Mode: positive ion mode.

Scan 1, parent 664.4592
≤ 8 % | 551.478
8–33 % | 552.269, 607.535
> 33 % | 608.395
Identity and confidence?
Tentative formulas, best first: C41H62NO6+ (42% of fragment height). Retention time: 0.2 min.

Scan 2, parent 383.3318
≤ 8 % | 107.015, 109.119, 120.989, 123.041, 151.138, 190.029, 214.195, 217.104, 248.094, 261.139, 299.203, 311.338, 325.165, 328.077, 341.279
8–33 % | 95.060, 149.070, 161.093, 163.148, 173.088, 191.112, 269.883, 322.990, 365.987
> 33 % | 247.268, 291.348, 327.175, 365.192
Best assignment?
Small ions: 161.093 C6H13N2O3+, 95.060 C5H7N2+. Retention time: 1.2 min.

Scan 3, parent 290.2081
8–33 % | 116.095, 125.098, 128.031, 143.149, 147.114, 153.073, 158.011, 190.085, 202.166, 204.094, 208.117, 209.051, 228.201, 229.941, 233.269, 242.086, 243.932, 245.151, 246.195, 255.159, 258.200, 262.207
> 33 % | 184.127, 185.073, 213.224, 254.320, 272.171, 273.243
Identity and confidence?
Losses from the precursor: C2H7N to 245.151. Retention time: 2.9 min.

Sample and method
Organism: Homo sapiens
Acquired on: LTQ Orbitrap Velos
Run details: strain: HEK293T-ACE2; treatment: SARS-CoV-2 infection (USA-WA1/2020); material: cells
Title: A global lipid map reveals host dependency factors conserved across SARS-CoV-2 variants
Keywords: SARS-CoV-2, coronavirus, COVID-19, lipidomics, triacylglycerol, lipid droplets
